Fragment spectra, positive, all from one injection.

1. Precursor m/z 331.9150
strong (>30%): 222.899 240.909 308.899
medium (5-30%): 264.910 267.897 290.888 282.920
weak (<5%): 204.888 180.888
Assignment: Reads as inorganic or metal-containing ion. RT 0.3 min.

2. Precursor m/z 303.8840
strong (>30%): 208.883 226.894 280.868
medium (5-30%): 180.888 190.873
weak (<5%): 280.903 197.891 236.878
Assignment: Reads as inorganic or metal-containing ion. RT 0.3 min.

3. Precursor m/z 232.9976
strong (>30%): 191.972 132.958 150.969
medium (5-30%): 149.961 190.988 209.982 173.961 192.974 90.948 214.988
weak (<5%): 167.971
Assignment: Reads as inorganic or metal-containing ion. RT 0.3 min.

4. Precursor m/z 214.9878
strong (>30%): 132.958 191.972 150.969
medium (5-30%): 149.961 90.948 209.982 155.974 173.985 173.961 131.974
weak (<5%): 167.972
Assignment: Reads as inorganic or metal-containing ion. RT 0.4 min.

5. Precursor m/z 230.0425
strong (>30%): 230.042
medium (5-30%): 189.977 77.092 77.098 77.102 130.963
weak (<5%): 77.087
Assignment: Reads as inorganic or metal-containing ion. A better scan would help confirm this. RT 3.8 min.

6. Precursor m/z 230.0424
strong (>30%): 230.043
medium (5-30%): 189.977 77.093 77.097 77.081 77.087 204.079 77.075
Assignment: Reads as inorganic or metal-containing ion. A better scan would help confirm this. RT 3.9 min.

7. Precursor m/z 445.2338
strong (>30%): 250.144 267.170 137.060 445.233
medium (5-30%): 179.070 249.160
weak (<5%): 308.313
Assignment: [M+H]+ of C24H32N2O6; best candidate, uncertain: JBIR-94, COc1cc(CCC(=O)NCCCCNC(=O)CCc2ccc(O)c(OC)c2)ccc1O. Class: Phenols. RT 5.5 min.
Possible structures for C24H32N2O6 [M+H]+ (probability): 0.67 JBIR-94, COc1cc(CCC(=O)NCCCCNC(=O)CCc2ccc(O)c(OC)c2)ccc1O; 0.33 not listed
Peaks: 137.060 C8H9O2+; 179.070 C10H11O3+; 249.160 C14H21N2O2+; 250.144 C14H20NO3+; 267.170 C14H23N2O3+; 445.233 C24H33N2O6+ precursor

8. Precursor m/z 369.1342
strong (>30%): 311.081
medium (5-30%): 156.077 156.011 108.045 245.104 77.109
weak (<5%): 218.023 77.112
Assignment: Small ions: 156.077 C6H10N3O2+, 108.045 C6H6NO+. Ranked ion formulas (unconfirmed): C14H21N6O4S+ (score 0.34, explains 75%). RT 6.2 min.

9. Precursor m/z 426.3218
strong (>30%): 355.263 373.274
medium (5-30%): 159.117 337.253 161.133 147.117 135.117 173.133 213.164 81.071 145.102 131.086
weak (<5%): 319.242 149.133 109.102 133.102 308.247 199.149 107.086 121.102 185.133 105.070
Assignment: Likely Muricholic acid, CC(CCC(=O)O)C1CCC2C3C(O)C(O)C4CC(O)CCC4(C)C3CCC12C (C24H40O5, [M+NH4]+). RT 6.8 min.
Possible structures for C24H40O5 [M+NH4]+ (probability): 0.72 Muricholic acid, CC(CCC(=O)O)C1CCC2C3C(O)C(O)C4CC(O)CCC4(C)C3CCC12C; 0.05 CC(CCC(=O)O)C1CCC2C3C(O)CC4CC(O)CCC4(C)C3C(O)CC12C; 0.23 not listed
Peaks: 81.071 C6H9+; 105.070 C8H9+; 107.086 C8H11+; 109.102 C8H13+; 121.102 C9H13+; 131.086 C10H11+; 133.102 C10H13+; 135.117 C10H15+; 145.102 C11H13+; 147.117 C11H15+; 149.133 C11H17+; 159.117 C12H15+; 161.133 C12H17+; 173.133 C13H17+; 185.133 C14H17+; 199.149 C15H19+; 213.164 C16H21+; 337.253 C24H33O+; 355.263 C24H35O2+; 373.274 C24H37O3+

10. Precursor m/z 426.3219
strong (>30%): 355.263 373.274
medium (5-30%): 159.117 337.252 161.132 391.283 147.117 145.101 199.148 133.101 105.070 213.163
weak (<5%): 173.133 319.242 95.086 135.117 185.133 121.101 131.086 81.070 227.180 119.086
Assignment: Likely Muricholic acid, CC(CCC(=O)O)C1CCC2C3C(O)C(O)C4CC(O)CCC4(C)C3CCC12C (C24H40O5, [M+NH4]+). Class: Steroids and steroid derivatives. RT 7.0 min.
Possible structures for C24H40O5 [M+NH4]+ (probability): 0.73 Muricholic acid, CC(CCC(=O)O)C1CCC2C3C(O)C(O)C4CC(O)CCC4(C)C3CCC12C; 0.05 CC(CCC(=O)O)C1CCC2C3C(O)CC4CC(O)CCC4(C)C3C(O)CC12C; 0.22 not listed
Peaks: 95.086 C7H11+; 105.070 C8H9+; 133.101 C10H13+; 135.117 C10H15+; 145.101 C11H13+; 147.117 C11H15+; 159.117 C12H15+; 161.132 C12H17+; 173.133 C13H17+; 199.148 C15H19+; 337.252 C24H33O+; 355.263 C24H35O2+; 373.274 C24H37O3+

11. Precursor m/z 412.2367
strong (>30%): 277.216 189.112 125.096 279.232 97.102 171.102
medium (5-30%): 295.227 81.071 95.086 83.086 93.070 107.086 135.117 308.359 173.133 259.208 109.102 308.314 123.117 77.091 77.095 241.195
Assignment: Tentative composition C18H38NO7S+. RT 7.1 min.
Peaks: 81.071 C6H9+; 83.086 C6H11+; 93.070 C7H9+; 95.086 C7H11+; 97.102 C7H13+; 107.086 C8H11+; 109.102 C8H13+; 123.117 C9H15+; 125.096 C8H13O+; 135.117 C10H15+; 171.102 C9H15O3+; 173.133 C13H17+; 189.112 C9H17O4+

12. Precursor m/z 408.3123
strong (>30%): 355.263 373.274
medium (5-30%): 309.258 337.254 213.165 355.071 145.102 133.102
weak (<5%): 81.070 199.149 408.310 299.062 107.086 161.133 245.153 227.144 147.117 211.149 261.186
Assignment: [M+NH4]+ of C24H38O4; a weak lead is 7alpha-hydroxy-3-oxo-5beta-cholan-24-oate, CC(CCC(=O)O)C1CCC2C3C(O)CC4CC(=O)CCC4(C)C3CCC12C or something close to it. RT 7.6 min.
Possible structures for C24H38O4 [M+NH4]+ (probability): 0.30 Apocholic acid, CC(CCC(=O)O)C1CCC2=C3CCC4CC(O)CCC4(C)C3CC(O)C21C; 0.12 7alpha-hydroxy-3-oxo-5beta-cholan-24-oate, CC(CCC(=O)O)C1CCC2C3C(O)CC4CC(=O)CCC4(C)C3CCC12C; 0.58 not listed
Peaks: 81.070 C6H9+; 133.102 C10H13+; 145.102 C11H13+; 199.149 C15H19+; 213.165 C16H21+; 309.258 C23H33+; 337.254 C24H33O+; 355.263 C24H35O2+; 373.274 C24H37O3+; 408.310 C24H42NO4+ precursor

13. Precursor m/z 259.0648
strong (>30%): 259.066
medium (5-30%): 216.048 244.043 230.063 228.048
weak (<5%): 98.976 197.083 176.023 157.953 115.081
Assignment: Ranked ion formulas (unconfirmed): C13H17Cl2O+ (score 0.30, explains 66%). RT 7.7 min.

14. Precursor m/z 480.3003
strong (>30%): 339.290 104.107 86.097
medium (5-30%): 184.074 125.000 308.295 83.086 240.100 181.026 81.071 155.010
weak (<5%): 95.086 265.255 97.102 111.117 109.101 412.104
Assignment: Small ions: 104.107 C5H14NO+, 86.097 C5H12N+, 83.086 C6H11+, 81.071 C6H9+. Commonly read as 104.107 (choline), though other structures fit. Ranked ion formulas (unconfirmed): C23H48NO5P2+ (score 0.12, explains 92%). RT 7.8 min.

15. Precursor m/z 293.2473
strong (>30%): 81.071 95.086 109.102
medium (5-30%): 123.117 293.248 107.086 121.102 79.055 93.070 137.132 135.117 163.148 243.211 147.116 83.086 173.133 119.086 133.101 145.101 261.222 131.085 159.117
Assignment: Tentatively the lipid FA 18:3 methyl ester (C19H32O2, [M+H]+). RT 8.1 min.
Peaks: 79.055 C6H7+; 81.071 C6H9+; 83.086 C6H11+; 93.070 C7H9+; 95.086 C7H11+; 107.086 C8H11+; 109.102 C8H13+; 119.086 C9H11+; 121.102 C9H13+; 123.117 C9H15+; 131.085 C10H11+; 133.101 C10H13+; 135.117 C10H15+; 137.132 C10H17+; 145.101 C11H13+; 147.116 C11H15+; 159.117 C12H15+; 163.148 C12H19+; 243.211 C18H27+; 261.222 C18H29O+; 293.248 C19H33O2+ precursor

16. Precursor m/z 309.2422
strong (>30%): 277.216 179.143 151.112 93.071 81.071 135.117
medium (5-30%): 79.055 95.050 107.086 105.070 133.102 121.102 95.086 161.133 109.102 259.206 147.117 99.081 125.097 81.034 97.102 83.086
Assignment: Likely the lipid FA 18:3;O methyl ester (C19H32O3, [M+H]+). RT 8.3 min.
Peaks: 79.055 C6H7+; 81.034 C5H5O+; 81.071 C6H9+; 83.086 C6H11+; 93.071 C7H9+; 95.050 C6H7O+; 95.086 C7H11+; 97.102 C7H13+; 99.081 C6H11O+; 105.070 C8H9+; 107.086 C8H11+; 109.102 C8H13+; 121.102 C9H13+; 125.097 C8H13O+; 133.102 C10H13+; 135.117 C10H15+; 147.117 C11H15+; 151.112 C10H15O+; 161.133 C12H17+; 179.143 C12H19O+; 259.206 C18H27O+; 277.216 C18H29O2+

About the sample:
Species: Mus musculus
Acquired on: Q Exactive
This injection: method: C18 reverse phase, positive ESI, Q Exactive; extract: methanol-water (4:1); health: healthy; material: feces; treatment: iron-deficient diet; time: day 0
Data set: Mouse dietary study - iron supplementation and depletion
